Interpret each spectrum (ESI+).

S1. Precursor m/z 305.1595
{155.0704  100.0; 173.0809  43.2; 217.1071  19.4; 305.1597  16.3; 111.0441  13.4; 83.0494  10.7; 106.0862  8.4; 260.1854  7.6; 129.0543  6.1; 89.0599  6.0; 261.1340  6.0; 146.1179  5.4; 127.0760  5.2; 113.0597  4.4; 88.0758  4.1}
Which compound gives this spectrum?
Ion C14H25O7+, likely [M+H]+ of C14H24O7; structure open. RT = 261 s.
Assigned peaks: 305.1597: C14H25O7+ precursor; 261.1340: C12H21O6+; 217.1071: C10H17O5+; 173.0809: C8H13O4+; 155.0704: C8H11O3+; 129.0543: C6H9O3+; 127.0760: C7H11O2+; 113.0597: C6H9O2+; 111.0441: C6H7O2+; 89.0599: C4H9O2+; 83.0494: C5H7O+
Candidates, with the chance of each: 0.20 1,4,7,10,13-pentaoxacyclononadecane-14,19-dione, O=C1CCCCC(=O)OCCOCCOCCOCCO1 as [M+H]+; 0.08 bis[2-(2-hydroxyethoxy)ethyl] hexanedioate, O=C(CCCCC(=O)OCCOCCO)OCCOCCO as [M+H-H2O]+; 0.72 none of these

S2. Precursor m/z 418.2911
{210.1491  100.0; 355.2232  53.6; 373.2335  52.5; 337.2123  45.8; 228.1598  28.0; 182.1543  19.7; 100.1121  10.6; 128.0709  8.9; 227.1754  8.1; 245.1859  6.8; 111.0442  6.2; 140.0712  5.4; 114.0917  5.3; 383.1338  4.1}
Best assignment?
Tentative composition C20H40N3O6+. RT = 273 s.
Assigned peaks: 373.2335: C18H33N2O6+; 355.2232: C18H31N2O5+; 337.2123: C18H29N2O4+; 245.1859: C12H25N2O3+; 228.1598: C12H22NO3+; 227.1754: C12H23N2O2+; 210.1491: C12H20NO2+; 182.1543: C11H20NO+; 140.0712: C7H10NO2+; 128.0709: C6H10NO2+; 114.0917: C6H12NO+; 111.0442: C6H7O2+; 100.1121: C6H14N+

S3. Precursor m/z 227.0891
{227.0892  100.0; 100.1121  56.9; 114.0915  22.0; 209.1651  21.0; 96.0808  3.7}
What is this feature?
Ion formula C9H16NaO5+; adduct and structure open. Another ion of the same compound would help confirm this. RT = 264 s

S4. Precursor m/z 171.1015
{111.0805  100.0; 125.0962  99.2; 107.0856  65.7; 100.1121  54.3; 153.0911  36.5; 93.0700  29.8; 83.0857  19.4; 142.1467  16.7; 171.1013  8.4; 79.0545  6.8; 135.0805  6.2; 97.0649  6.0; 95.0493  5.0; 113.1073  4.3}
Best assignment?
Ion C9H15O3+, likely [M+H]+ of C9H14O3; structure open. Likely class: Lactones. RT = 261 s.
Assigned peaks: 171.1013: C9H15O3+ precursor; 153.0911: C9H13O2+; 135.0805: C9H11O+; 125.0962: C8H13O+; 111.0805: C7H11O+; 107.0856: C8H11+; 97.0649: C6H9O+; 95.0493: C6H7O+; 93.0700: C7H9+; 83.0857: C6H11+; 79.0545: C6H7+

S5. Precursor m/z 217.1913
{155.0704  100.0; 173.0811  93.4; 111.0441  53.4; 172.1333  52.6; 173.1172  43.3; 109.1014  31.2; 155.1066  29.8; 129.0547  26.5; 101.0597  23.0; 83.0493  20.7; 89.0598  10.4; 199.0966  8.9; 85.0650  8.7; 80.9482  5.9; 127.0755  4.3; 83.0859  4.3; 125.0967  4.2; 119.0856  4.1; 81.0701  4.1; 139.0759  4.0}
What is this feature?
Neutral losses: C2H7N to 172.1333. Small ions: 172.1333 C9H18NO2+, 109.1014 C8H13+, 101.0597 C5H9O2+, 89.0598 C4H9O2+, 85.0650 C5H9O+. RT = 264 s

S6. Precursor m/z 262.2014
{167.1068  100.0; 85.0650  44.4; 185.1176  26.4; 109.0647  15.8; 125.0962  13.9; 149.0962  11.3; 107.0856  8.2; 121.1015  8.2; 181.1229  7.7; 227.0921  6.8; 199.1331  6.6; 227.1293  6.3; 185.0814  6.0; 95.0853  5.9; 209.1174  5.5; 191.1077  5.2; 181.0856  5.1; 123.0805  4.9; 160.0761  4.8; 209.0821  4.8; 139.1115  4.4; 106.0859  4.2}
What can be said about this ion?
Ion C13H28NO4+, likely [M+NH4]+ of C13H24O4; structure open. RT = 251 s.
Assigned peaks: 199.1331: C11H19O3+; 185.1176: C10H17O3+; 181.1229: C11H17O2+; 167.1068: C10H15O2+; 149.0962: C10H13O+; 139.1115: C9H15O+; 125.0962: C8H13O+; 123.0805: C8H11O+; 121.1015: C9H13+; 109.0647: C7H9O+; 107.0856: C8H11+; 95.0853: C7H11+; 85.0650: C5H9O+

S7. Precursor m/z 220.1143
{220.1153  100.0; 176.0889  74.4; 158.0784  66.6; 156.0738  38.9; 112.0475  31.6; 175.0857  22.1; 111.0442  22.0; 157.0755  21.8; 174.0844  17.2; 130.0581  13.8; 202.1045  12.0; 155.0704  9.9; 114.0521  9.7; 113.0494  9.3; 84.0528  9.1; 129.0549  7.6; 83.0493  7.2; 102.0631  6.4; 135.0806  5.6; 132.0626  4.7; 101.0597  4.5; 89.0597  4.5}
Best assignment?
Neutral losses: H2O to 202.1045. RT = 285 s

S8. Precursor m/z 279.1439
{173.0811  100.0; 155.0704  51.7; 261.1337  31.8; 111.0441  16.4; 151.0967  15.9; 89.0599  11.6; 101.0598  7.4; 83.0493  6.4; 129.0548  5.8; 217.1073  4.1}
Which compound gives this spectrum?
Tentatively O=C(CCCCC(=O)OCCOCCO)OCCO or a related isomer (C12H22O7, [M+H]+). RT = 242 s.
Assigned peaks: 261.1337: C12H21O6+; 217.1073: C10H17O5+; 173.0811: C8H13O4+; 151.0967: C6H15O4+; 129.0548: C6H9O3+; 111.0441: C6H7O2+; 101.0598: C5H9O2+; 89.0599: C4H9O2+; 83.0493: C5H7O+
Candidates for C12H22O7 [M+H]+, with the chance of each: 0.27 O=C(CCCCC(=O)OCCOCCO)OCCO; 0.03 6-[2-[2-(2-hydroxyethoxy)ethoxy]ethoxy]-6-oxohexanoic acid, O=C(O)CCCCC(=O)OCCOCCOCCO; 0.70 none of these

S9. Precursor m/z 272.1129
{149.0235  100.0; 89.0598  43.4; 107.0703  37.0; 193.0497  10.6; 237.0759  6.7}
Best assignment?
Tentatively 2-[2-(2-hydroxyethoxy)ethoxycarbonyl]benzoic acid, O=C(O)c1ccccc1C(=O)OCCOCCO (C12H14O6, [M+NH4]+). Likely class: Benzene and substituted derivatives. RT = 271 s.
Assigned peaks: 237.0759: C12H13O5+; 193.0497: C10H9O4+; 149.0235: C8H5O3+; 107.0703: C4H11O3+; 89.0598: C4H9O2+
Candidates for C12H14O6 [M+NH4]+, with the chance of each: 0.65 2-[2-(2-hydroxyethoxy)ethoxycarbonyl]benzoic acid, O=C(O)c1ccccc1C(=O)OCCOCCO; 0.35 none of these

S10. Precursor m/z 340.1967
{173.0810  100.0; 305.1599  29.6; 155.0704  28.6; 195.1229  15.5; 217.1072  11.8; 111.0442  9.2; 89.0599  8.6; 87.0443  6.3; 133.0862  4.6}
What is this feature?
Tentatively O=C(O)CCCCC(=O)OCCOCCOCCOCCO or a related isomer (C14H26O8, [M+NH4]+). RT = 262 s.
Assigned peaks: 305.1599: C14H25O7+; 195.1229: C8H19O5+; 173.0810: C8H13O4+; 155.0704: C8H11O3+; 133.0862: C6H13O3+; 111.0442: C6H7O2+; 89.0599: C4H9O2+; 87.0443: C4H7O2+
Candidates for C14H26O8 [M+NH4]+, with the chance of each: 0.27 O=C(O)CCCCC(=O)OCCOCCOCCOCCO; 0.06 bis[2-(2-hydroxyethoxy)ethyl] hexanedioate, O=C(CCCCC(=O)OCCOCCO)OCCOCCO; 0.67 none of these

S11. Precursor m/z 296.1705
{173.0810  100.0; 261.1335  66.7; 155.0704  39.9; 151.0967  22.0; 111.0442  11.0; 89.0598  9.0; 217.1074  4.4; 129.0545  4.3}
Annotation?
Ion formula C12H26NO7+; adduct and structure open. RT = 244 s.
Assigned peaks: 261.1335: C12H21O6+; 217.1074: C10H17O5+; 155.0704: C8H11O3+; 151.0967: C6H15O4+; 129.0545: C6H9O3+; 111.0442: C6H7O2+; 89.0598: C4H9O2+

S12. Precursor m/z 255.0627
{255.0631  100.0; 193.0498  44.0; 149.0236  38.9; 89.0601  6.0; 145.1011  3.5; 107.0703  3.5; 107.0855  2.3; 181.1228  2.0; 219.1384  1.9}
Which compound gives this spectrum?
Small ions: 107.0703 C4H11O3+, 89.0601 C4H9O2+. Ranked ion formulas (unconfirmed): C13H12NaO4+ (score 0.09, explains 59%). RT = 284 s

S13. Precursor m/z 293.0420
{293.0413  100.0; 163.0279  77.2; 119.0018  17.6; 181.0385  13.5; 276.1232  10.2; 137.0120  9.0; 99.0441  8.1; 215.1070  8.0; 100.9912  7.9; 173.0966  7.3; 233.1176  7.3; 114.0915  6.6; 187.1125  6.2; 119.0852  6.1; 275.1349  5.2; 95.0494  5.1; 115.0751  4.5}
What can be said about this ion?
Tentative composition C12H14KO6+. Another ion of the same compound would help confirm this. RT = 271 s

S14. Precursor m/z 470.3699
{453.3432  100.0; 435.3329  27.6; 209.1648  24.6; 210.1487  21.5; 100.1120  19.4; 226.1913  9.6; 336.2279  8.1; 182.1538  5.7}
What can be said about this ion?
Tentatively O=C1CCCCC(=O)NCCCCCCNC(=O)CCCCC(=O)NCCCCCCN1 (C24H44N4O4, [M+NH4]+). RT = 280 s.
Assigned peaks: 453.3432: C24H45N4O4+; 435.3329: C24H43N4O3+; 226.1913: C12H24N3O+; 210.1487: C12H20NO2+; 209.1648: C12H21N2O+; 182.1538: C11H20NO+; 100.1120: C6H14N+
Candidates for C24H44N4O4 [M+NH4]+, with the chance of each: 0.68 O=C1CCCCC(=O)NCCCCCCNC(=O)CCCCC(=O)NCCCCCCN1; 0.32 none of these

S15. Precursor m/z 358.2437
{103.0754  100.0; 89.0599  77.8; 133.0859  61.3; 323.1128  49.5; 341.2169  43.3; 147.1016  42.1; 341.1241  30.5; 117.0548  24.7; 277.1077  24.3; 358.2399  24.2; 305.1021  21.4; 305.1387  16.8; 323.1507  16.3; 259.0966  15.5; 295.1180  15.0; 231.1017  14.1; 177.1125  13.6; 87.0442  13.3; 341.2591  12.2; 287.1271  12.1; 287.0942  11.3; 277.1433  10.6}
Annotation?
Tentatively COCCOCCOCCOCCOCCOCCOCCO or a related isomer (C15H32O8, [M+NH4]+). Likely class: Organooxygen compounds. RT = 243 s.
Assigned peaks: 358.2399: C15H36NO8+ precursor; 341.2169: C15H33O8+; 177.1125: C8H17O4+; 147.1016: C7H15O3+; 133.0859: C6H13O3+; 117.0548: C5H9O3+; 103.0754: C5H11O2+; 89.0599: C4H9O2+; 87.0442: C4H7O2+
Candidates for C15H32O8 [M+NH4]+, with the chance of each: 0.40 COCCOCCOCCOCCOCCOCCOCCO; 0.60 none of these

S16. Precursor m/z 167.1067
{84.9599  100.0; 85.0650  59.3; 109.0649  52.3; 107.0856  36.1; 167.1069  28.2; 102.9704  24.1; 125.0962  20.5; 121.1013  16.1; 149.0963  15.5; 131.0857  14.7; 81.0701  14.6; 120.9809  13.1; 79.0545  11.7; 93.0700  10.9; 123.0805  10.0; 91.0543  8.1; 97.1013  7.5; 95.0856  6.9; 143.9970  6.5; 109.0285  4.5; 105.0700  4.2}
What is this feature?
Ion C10H15O2+, likely [M+H]+ of C10H14O2; structure open. RT = 258 s.
Assigned peaks: 167.1069: C10H15O2+ precursor; 149.0963: C10H13O+; 131.0857: C10H11+; 125.0962: C8H13O+; 123.0805: C8H11O+; 121.1013: C9H13+; 109.0649: C7H9O+; 109.0285: C6H5O2+; 107.0856: C8H11+; 105.0700: C8H9+; 97.1013: C7H13+; 95.0856: C7H11+; 93.0700: C7H9+; 91.0543: C7H7+; 85.0650: C5H9O+; 81.0701: C6H9+; 79.0545: C6H7+

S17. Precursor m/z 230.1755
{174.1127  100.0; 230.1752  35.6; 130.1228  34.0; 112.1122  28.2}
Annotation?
Likely Icaridin, CCC(C)OC(=O)N1CCCCC1CCO (C12H23NO3, [M+H]+). Likely class: Piperidines. RT = 285 s.
Assigned peaks: 230.1752: C12H24NO3+ precursor; 174.1127: C8H16NO3+; 130.1228: C7H16NO+; 112.1122: C7H14N+
Candidates for C12H23NO3 [M+H]+, with the chance of each: 0.81 Icaridin, CCC(C)OC(=O)N1CCCCC1CCO; 0.19 none of these

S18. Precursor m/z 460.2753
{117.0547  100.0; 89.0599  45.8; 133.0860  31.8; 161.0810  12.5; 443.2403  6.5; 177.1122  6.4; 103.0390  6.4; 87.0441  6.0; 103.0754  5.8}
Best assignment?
Likely COC(=O)COCCOCCOCCOCCOCCOCCOCCOCCO (C19H38O11, [M+NH4]+). Likely class: Carboxylic acids and derivatives. RT = 278 s.
Assigned peaks: 177.1122: C8H17O4+; 161.0810: C7H13O4+; 133.0860: C6H13O3+; 117.0547: C5H9O3+; 103.0754: C5H11O2+; 103.0390: C4H7O3+; 89.0599: C4H9O2+; 87.0441: C4H7O2+
Candidates for C19H38O11 [M+NH4]+, with the chance of each: 0.73 COC(=O)COCCOCCOCCOCCOCCOCCOCCOCCO; 0.05 O=C(O)CCOCCOCCOCCOCCOCCOCCOCCOCCO; 0.22 none of these

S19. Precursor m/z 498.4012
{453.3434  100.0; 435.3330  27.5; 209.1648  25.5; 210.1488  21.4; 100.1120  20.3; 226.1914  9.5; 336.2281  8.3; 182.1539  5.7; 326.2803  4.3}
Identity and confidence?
Neutral losses: C2H7N to 453.3434. Small ions: 100.1120 C6H14N+. RT = 280 s

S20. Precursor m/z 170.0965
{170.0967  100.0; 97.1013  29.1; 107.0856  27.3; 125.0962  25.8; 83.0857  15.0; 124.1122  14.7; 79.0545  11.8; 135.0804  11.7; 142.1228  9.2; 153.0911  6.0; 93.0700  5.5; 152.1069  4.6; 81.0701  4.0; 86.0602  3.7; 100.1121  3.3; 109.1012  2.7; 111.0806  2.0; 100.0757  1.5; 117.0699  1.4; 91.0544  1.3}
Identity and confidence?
Not annotated. RT = 251 s

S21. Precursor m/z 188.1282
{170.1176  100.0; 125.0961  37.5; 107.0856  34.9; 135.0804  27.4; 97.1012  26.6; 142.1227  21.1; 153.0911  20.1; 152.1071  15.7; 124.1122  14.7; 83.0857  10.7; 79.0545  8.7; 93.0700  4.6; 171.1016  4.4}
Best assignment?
Tentatively 9-amino-9-oxononanoic acid, NC(=O)CCCCCCCC(=O)O (C9H17NO3, [M+H]+). Likely class: Fatty Acyls. RT = 248 s.
Assigned peaks: 171.1016: C9H15O3+; 170.1176: C9H16NO2+; 153.0911: C9H13O2+; 152.1071: C9H14NO+; 142.1227: C8H16NO+; 135.0804: C9H11O+; 125.0961: C8H13O+; 124.1122: C8H14N+; 107.0856: C8H11+; 97.1012: C7H13+; 93.0700: C7H9+; 83.0857: C6H11+; 79.0545: C6H7+
Candidates for C9H17NO3 [M+H]+, with the chance of each: 0.53 9-amino-9-oxononanoic acid, NC(=O)CCCCCCCC(=O)O; 0.07 8-amino-7-oxononanoic acid, CC(N)C(=O)CCCCCC(=O)O; 0.05 8-amino-2-methyl-8-oxooctanoic acid, CC(CCCCCC(N)=O)C(=O)O; 0.35 none of these

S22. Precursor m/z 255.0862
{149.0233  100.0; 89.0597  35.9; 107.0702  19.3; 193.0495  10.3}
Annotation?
Tentatively 2-[2-(2-hydroxyethoxy)ethoxycarbonyl]benzoic acid, O=C(O)c1ccccc1C(=O)OCCOCCO (C12H14O6, [M+H]+). RT = 270 s.
Assigned peaks: 193.0495: C10H9O4+; 149.0233: C8H5O3+; 107.0702: C4H11O3+; 89.0597: C4H9O2+
Candidates for C12H14O6 [M+H]+, with the chance of each: 0.57 2-[2-(2-hydroxyethoxy)ethoxycarbonyl]benzoic acid, O=C(O)c1ccccc1C(=O)OCCOCCO; 0.05 bis(2-hydroxyethyl) benzene-1,2-dicarboxylate, O=C(OCCO)c1ccccc1C(=O)OCCO; 0.38 none of these

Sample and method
Source given for the study: environmental samples
Mass spectrometer: Q Exactive
Setting: coral reef
Material: reef water dissolved organic matter
Study: Moorea2021 Diel PearlJam Recharge
Repository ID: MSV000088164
